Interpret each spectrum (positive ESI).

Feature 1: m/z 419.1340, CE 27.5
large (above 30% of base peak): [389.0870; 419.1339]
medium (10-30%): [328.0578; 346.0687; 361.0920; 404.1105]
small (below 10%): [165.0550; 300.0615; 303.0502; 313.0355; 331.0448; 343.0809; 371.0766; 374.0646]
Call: [M+H]+ of C21H22O9; a weak lead is 7-Hydroxy-3,3',4',5,6,8-hexamethoxyflavone, COc1ccc(-c2oc3c(OC)c(O)c(OC)c(OC)c3c(=O)c2OC)cc1OC or something close to it. Class: Flavonoids. Estimated probability 0.52.
Candidates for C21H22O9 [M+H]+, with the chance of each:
  0.30 COc1ccc(-c2oc3c(OC)c(OC)c(OC)c(O)c3c(=O)c2OC)cc1OC
  0.07 Natsudaidain, COc1ccc(-c2oc3c(OC)c(OC)c(OC)c(OC)c3c(=O)c2O)cc1OC
  0.05 7-Hydroxy-3,3',4',5,6,8-hexamethoxyflavone, COc1ccc(-c2oc3c(OC)c(O)c(OC)c(OC)c3c(=O)c2OC)cc1OC
  0.03 Gardenin A, COc1cc(-c2cc(=O)c3c(O)c(OC)c(OC)c(OC)c3o2)cc(OC)c1OC
  0.55 not listed
Peak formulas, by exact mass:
  165.0550 C9H9O3+
  303.0502 C15H11O7+ (loss of C6H12O2)
  328.0578 C17H12O7+•
  331.0448 C16H11O8+ (loss of C5H12O)
  346.0687 C17H14O8+•
  361.0920 C18H17O8+ (loss of C3H6O)
  371.0766 C19H15O8+ (loss of C2H8O)
  389.0870 C19H17O9+ (loss of C2H6)
  404.1105 C20H20O9+•
  419.1339 precursor

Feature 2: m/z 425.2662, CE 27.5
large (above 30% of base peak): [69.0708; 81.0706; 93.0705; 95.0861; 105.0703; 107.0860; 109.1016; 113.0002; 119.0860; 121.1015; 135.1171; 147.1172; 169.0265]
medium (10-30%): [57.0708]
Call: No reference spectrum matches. Candidate ion formulas, none certain: C20H42O7P+ (87% of fragment height). Small ions: 147.1172 C11H15+, 135.1171 C10H15+, 121.1015 C9H13+, 119.0860 C9H11+, 109.1016 C8H13+, 107.0860 C8H11+, 105.0703 C8H9+, 95.0861 C7H11+, 93.0705 C7H9+, 81.0706 C6H9+.

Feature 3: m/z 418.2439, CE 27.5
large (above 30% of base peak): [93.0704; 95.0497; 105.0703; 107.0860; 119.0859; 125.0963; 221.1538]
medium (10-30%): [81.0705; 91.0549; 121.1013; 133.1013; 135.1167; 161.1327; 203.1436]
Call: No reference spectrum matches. Candidate ion formulas, none certain: C20H36NO8+ (96% of fragment height). If C20H36NO8+: main product ions: 221.1538 C14H21O2+, 203.1436 C14H19O+, 161.1327 C12H17+, 135.1167 C10H15+, 133.1013 C10H13+, 125.0963 C8H13O+, 121.1013 C9H13+, 119.0859 C9H11+, 107.0860 C8H11+, 105.0703 C8H9+, 95.0497 C6H7O+, 93.0704 C7H9+, 91.0549 C7H7+, 81.0705 C6H9+.

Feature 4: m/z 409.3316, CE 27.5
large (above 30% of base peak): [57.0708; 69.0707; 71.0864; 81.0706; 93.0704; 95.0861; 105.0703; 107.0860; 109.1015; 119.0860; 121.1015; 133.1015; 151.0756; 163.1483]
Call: Ion formula probably C25H45O4+. This spectrum alone may not be enough to confirm it. Estimated probability 0.63.
Peak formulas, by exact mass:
  57.0708 C4H9+
  69.0707 C5H9+
  71.0864 C5H11+
  81.0706 C6H9+
  93.0704 C7H9+
  95.0861 C7H11+
  105.0703 C8H9+
  107.0860 C8H11+
  109.1015 C8H13+
  119.0860 C9H11+
  121.1015 C9H13+
  133.1015 C10H13+
  151.0756 C9H11O2+
  163.1483 C12H19+

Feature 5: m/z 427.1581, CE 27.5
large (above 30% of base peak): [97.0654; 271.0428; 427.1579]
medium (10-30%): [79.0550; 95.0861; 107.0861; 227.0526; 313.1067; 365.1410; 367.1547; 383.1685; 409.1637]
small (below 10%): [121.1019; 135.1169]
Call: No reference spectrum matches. No formula scored well. Mass differences fit CO2 to 383.1685. Small ions: 135.1169 C10H15+, 121.1019 C9H13+, 107.0861 C8H11+, 97.0654 C6H9O+, 95.0861 C7H11+.

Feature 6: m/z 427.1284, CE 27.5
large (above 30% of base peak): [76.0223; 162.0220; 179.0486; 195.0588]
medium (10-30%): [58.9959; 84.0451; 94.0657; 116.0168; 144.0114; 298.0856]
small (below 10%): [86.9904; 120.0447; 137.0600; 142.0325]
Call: Likely formula C17H22N4O7S ([M+H]+, ion C17H23N4O7S+). Class: Carboxylic acids and derivatives. Estimated probability 0.79.
Candidates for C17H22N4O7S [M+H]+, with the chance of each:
  0.15 NC(CCC(=O)NC(CSC(=O)Nc1ccccc1)C(=O)NCC(=O)O)C(=O)O
  0.14 O=C(O)CNC(=O)C(CS)NC(=O)CCC(NC(=O)Nc1ccccc1)C(=O)O
  0.71 not listed
Peak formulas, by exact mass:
  58.9959 C2H3S+
  76.0223 C2H6NS+
  84.0451 C4H6NO+
  86.9904 C3H3OS+
  94.0657 C6H8N+
  116.0168 C4H6NOS+
  120.0447 C7H6NO+
  137.0600 C8H9O2+
  142.0325 C6H8NOS+
  144.0114 C5H6NO2S+
  162.0220 C5H8NO3S+
  195.0588 C9H11N2OS+
  298.0856 C12H16N3O4S+ (loss of C5H7NO3)

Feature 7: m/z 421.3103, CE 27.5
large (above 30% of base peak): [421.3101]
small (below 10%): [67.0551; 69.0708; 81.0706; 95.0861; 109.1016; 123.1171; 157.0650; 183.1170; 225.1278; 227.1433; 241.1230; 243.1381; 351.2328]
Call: Ion formula probably C29H41O2+. Estimated probability 0.75.
Peak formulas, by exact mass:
  67.0551 C5H7+
  69.0708 C5H9+
  81.0706 C6H9+
  95.0861 C7H11+
  109.1016 C8H13+
  123.1171 C9H15+
  157.0650 C11H9O+
  183.1170 C14H15+
  225.1278 C16H17O+ (loss of C13H24O)
  227.1433 C16H19O+ (loss of C13H22O)
  241.1230 C16H17O2+ (loss of C13H24)
  243.1381 C16H19O2+ (loss of C13H22)
  351.2328 C24H31O2+ (loss of C5H10)
  421.3101 precursor

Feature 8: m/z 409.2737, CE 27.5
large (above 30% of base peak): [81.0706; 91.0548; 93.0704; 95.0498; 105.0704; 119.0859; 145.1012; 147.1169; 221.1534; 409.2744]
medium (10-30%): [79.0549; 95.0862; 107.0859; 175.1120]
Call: Likely formula C27H36O3 ([M+H]+, ion C27H37O3+). Estimated probability 0.80.
Candidates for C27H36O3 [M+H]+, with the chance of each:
  0.23 Apo-10'-violaxanthal, CC(C=CC=O)=CC=CC=C(C)C=CC=C(C)C=CC12OC1(C)CC(O)CC2(C)C
  0.05 CC(C=CC=O)=CC=CC=C(C)C=CC=C(C)C1C=C2C(C)(C)CC(O)CC2(C)O1 (in silico)
  0.03 CC(=O)CCCC(C)(C)C(=O)C=CC(C)=CC=CC(C)=CC=CC=C(C)C=CC=O
  0.69 not listed
Peak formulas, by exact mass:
  79.0549 C6H7+
  81.0706 C6H9+
  91.0548 C7H7+
  93.0704 C7H9+
  95.0498 C6H7O+
  95.0862 C7H11+
  105.0704 C8H9+
  107.0859 C8H11+
  119.0859 C9H11+
  145.1012 C11H13+
  147.1169 C11H15+
  175.1120 C12H15O+
  221.1534 C14H21O2+ (loss of C13H16O)
  409.2744 precursor

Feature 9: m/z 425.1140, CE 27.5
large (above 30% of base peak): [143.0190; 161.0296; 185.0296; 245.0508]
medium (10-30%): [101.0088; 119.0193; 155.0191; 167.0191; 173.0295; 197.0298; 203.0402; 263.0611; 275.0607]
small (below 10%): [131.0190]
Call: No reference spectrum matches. No formula scored well. Mass differences fit C6H10O5 to 263.0611, C6H12O6 to 245.0508, C12H20O10 to 101.0088.

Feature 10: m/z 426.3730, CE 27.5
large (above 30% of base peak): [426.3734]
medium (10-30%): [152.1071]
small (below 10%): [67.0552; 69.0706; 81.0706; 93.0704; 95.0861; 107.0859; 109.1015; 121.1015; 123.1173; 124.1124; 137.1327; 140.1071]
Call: Likely formula C29H47NO ([M+H]+, ion C29H48NO+). Estimated probability 0.84.
Peak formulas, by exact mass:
  67.0552 C5H7+
  69.0706 C5H9+
  81.0706 C6H9+
  93.0704 C7H9+
  95.0861 C7H11+
  107.0859 C8H11+
  109.1015 C8H13+
  121.1015 C9H13+
  123.1173 C9H15+
  124.1124 C8H14N+
  137.1327 C10H17+
  140.1071 C8H14NO+
  152.1071 C9H14NO+
  426.3734 precursor

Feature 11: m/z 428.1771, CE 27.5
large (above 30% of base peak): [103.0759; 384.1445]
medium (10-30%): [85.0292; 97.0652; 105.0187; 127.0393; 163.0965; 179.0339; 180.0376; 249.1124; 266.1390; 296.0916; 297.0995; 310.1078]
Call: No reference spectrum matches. No formula scored well. Small ions: 127.0393 C6H7O3+, 105.0187 C3H5O4+, 103.0759 C5H11O2+, 97.0652 C6H9O+.

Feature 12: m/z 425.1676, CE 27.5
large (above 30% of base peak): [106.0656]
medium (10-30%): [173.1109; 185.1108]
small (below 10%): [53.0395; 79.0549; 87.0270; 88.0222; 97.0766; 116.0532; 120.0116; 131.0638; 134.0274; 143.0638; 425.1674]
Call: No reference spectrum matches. Candidate ion formulas, none certain: C19H29N4O3S2+ (90% of fragment height). Small ions: 106.0656 C7H8N+.

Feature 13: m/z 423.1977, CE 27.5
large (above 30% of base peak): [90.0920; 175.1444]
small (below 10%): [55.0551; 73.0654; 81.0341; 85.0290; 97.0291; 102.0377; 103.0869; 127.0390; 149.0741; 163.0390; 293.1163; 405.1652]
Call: Ion formula probably C17H31N2O10+. Estimated probability 0.51.
Peak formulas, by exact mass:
  73.0654 C4H9O+
  90.0920 C4H12NO+
  175.1444 C8H19N2O2+

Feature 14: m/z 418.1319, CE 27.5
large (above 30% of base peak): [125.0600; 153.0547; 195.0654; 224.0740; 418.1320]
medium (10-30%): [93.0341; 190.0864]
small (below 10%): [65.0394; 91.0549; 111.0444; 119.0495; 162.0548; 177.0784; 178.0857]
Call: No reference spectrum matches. No formula scored well. Small ions: 153.0547 C8H9O3+, 125.0600 C7H9O2+, 111.0444 C6H7O2+, 93.0341 C6H5O+, 91.0549 C7H7+.

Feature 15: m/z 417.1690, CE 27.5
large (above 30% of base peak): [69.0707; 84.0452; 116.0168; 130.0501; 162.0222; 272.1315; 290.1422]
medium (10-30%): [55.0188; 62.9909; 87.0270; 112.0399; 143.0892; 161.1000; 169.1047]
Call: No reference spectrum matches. No formula scored well. Small ions: 130.0501 C5H8NO3+, 112.0399 C5H6NO2+.

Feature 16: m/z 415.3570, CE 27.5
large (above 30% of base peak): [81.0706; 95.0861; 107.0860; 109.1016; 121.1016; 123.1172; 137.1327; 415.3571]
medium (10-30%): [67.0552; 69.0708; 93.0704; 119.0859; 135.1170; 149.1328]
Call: Likely formula C28H46O2 ([M+H]+, ion C28H47O2+). Estimated probability 0.83.
Peak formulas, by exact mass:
  67.0552 C5H7+
  69.0708 C5H9+
  81.0706 C6H9+
  93.0704 C7H9+
  95.0861 C7H11+
  107.0860 C8H11+
  109.1016 C8H13+
  119.0859 C9H11+
  121.1016 C9H13+
  123.1172 C9H15+
  135.1170 C10H15+
  137.1327 C10H17+
  149.1328 C11H17+
  415.3571 precursor

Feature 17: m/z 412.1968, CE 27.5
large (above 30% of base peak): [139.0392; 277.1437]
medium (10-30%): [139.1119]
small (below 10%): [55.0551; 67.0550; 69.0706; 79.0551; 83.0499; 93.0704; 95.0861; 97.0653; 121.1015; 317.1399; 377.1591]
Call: Likely formula C20H26O8 ([M+NH4]+, ion C20H30NO8+). Estimated probability 0.77.
Peak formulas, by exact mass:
  55.0551 C4H7+
  69.0706 C5H9+
  79.0551 C6H7+
  83.0499 C5H7O+
  93.0704 C7H9+
  95.0861 C7H11+
  139.0392 C7H7O3+
  139.1119 C9H15O+
  277.1437 C16H21O4+ (loss of C4H9NO4)

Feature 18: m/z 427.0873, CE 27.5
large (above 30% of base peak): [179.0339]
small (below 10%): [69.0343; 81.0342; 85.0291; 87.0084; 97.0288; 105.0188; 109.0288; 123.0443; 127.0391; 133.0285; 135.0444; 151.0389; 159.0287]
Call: [M+H]+ of C18H18O12; a weak lead is O=C(O)CC(=O)OCC1OC(Oc2cc3ccc(=O)oc3cc2O)C(O)C(O)C1O or something close to it. Class: Coumarins and derivatives. Estimated probability 0.53.
Candidates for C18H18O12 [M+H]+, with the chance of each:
  0.16 O=C(O)CC(=O)OCC1OC(Oc2cc3ccc(=O)oc3cc2O)C(O)C(O)C1O
  0.06 O=C(O)CC(=O)OCC1OC(Oc2c(O)ccc3ccc(=O)oc23)C(O)C(O)C1O (in silico)
  0.06 O=C(O)CC(=O)OCC1OC(Oc2ccc3ccc(=O)oc3c2O)C(O)C(O)C1O (in silico)
  0.72 not listed
Peak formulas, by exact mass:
  123.0443 C7H7O2+
  133.0285 C8H5O2+
  151.0389 C8H7O3+
  179.0339 C9H7O4+

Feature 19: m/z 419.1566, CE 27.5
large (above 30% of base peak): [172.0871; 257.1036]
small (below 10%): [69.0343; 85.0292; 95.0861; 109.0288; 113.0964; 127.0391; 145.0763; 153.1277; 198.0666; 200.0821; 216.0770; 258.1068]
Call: Likely formula C19H22N4O7 ([M+H]+, ion C19H23N4O7+). Estimated probability 0.80.
Candidates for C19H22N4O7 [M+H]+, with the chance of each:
  0.13 Cc1nc2c(c(=O)n(C)c(=O)n2-c2ccccc2)n1C1OC(CO)C(O)C(O)C1O (in silico)
  0.87 not listed
Peak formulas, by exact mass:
  153.1277 C10H17O+
  172.0871 C10H10N3+
  200.0821 C11H10N3O+
  216.0770 C11H10N3O2+
  257.1036 C13H13N4O2+ (loss of C6H10O5)

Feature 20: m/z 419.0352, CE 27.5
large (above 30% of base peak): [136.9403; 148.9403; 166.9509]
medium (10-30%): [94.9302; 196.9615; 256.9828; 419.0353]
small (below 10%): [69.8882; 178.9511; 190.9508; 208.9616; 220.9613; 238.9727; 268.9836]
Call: Likely inorganic or metal-containing ion. Estimated probability 0.80.

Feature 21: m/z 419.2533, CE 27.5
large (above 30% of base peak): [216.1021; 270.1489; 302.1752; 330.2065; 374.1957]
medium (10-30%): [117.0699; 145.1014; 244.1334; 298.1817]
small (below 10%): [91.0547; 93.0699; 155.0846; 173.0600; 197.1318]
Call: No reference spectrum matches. Candidate ion formulas, none certain: C23H35N2O5+ (72% of fragment height). Mass differences fit C2H7N to 374.1957. Small ions: 145.1014 C11H13+, 117.0699 C9H9+, 93.0699 C7H9+, 91.0547 C7H7+.

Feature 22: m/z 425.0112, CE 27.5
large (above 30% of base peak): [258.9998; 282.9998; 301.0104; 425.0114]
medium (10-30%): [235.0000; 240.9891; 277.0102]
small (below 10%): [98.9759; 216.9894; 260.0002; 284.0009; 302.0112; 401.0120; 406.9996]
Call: Likely metal adduct ion. Estimated probability 0.53.

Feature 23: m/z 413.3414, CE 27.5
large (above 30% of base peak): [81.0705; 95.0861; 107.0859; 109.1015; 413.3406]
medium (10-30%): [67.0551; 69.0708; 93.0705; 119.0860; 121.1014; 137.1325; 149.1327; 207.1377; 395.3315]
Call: Ion formula probably C28H45O2+. Estimated probability 0.76.
Peak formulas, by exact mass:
  67.0551 C5H7+
  69.0708 C5H9+
  81.0705 C6H9+
  93.0705 C7H9+
  95.0861 C7H11+
  107.0859 C8H11+
  109.1015 C8H13+
  119.0860 C9H11+
  121.1014 C9H13+
  137.1325 C10H17+
  149.1327 C11H17+
  207.1377 C13H19O2+
  395.3315 C28H43O+ (loss of H2O)
  413.3406 precursor

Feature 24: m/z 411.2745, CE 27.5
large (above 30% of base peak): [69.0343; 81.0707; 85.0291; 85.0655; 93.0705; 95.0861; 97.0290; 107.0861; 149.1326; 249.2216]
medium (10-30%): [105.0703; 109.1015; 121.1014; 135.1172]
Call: Likely formula C23H38O6 ([M+H]+, ion C23H39O6+). Estimated probability 0.84.
Peak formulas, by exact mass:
  69.0343 C4H5O+
  81.0707 C6H9+
  85.0291 C4H5O2+
  85.0655 C5H9O+
  93.0705 C7H9+
  95.0861 C7H11+
  97.0290 C5H5O2+
  105.0703 C8H9+
  107.0861 C8H11+
  109.1015 C8H13+
  121.1014 C9H13+
  135.1172 C10H15+
  149.1326 C11H17+
  249.2216 C17H29O+ (loss of C6H10O5)

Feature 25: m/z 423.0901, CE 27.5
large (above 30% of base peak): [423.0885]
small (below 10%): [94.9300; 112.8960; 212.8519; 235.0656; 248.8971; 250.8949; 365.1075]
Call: Likely inorganic or metal-containing ion. Estimated probability 0.65.

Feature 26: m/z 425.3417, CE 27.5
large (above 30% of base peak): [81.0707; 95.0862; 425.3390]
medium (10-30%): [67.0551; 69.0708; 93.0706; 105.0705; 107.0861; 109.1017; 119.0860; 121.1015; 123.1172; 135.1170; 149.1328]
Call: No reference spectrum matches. No formula scored well. Small ions: 149.1328 C11H17+, 135.1170 C10H15+, 123.1172 C9H15+, 121.1015 C9H13+, 119.0860 C9H11+, 109.1017 C8H13+, 107.0861 C8H11+, 105.0705 C8H9+, 95.0862 C7H11+, 93.0706 C7H9+.

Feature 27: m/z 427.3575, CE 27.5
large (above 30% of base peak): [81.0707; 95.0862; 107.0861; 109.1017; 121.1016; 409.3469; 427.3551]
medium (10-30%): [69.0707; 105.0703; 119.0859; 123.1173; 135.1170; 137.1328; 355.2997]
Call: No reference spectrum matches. No formula scored well. Mass differences fit H2O to 409.3469. Small ions: 137.1328 C10H17+, 135.1170 C10H15+, 123.1173 C9H15+, 121.1016 C9H13+, 119.0859 C9H11+, 109.1017 C8H13+, 107.0861 C8H11+, 105.0703 C8H9+, 95.0862 C7H11+.

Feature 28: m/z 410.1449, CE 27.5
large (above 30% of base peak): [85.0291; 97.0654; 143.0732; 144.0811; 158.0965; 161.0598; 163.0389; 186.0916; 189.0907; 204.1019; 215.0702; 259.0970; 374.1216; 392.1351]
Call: Likely formula C19H23NO9 ([M+H]+, ion C19H24NO9+). Estimated probability 0.87.
Peak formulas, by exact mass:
  85.0291 C4H5O2+
  97.0654 C6H9O+
  143.0732 C10H9N+•
  144.0811 C10H10N+
  158.0965 C11H12N+
  161.0598 C10H9O2+
  163.0389 C9H7O3+
  186.0916 C12H12NO+
  189.0907 C12H13O2+
  204.1019 C12H14NO2+
  215.0702 C13H11O3+ (loss of C6H13NO6)
  259.0970 C15H15O4+ (loss of C4H9NO5)
  392.1351 C19H22NO8+ (loss of H2O)

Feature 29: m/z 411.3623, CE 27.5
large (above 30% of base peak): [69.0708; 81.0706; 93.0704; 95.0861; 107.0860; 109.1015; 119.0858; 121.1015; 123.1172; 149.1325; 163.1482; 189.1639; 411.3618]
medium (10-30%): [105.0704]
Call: Likely formula C29H46O ([M+H]+, ion C29H47O+). Estimated probability 0.71.
Peak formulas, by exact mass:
  69.0708 C5H9+
  81.0706 C6H9+
  93.0704 C7H9+
  95.0861 C7H11+
  105.0704 C8H9+
  107.0860 C8H11+
  109.1015 C8H13+
  119.0858 C9H11+
  121.1015 C9H13+
  123.1172 C9H15+
  149.1325 C11H17+
  163.1482 C12H19+
  189.1639 C14H21+
  411.3618 precursor

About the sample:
Organism listed for the study: Adiantum capillus-veneris
Instrument: Q Exactive
Study: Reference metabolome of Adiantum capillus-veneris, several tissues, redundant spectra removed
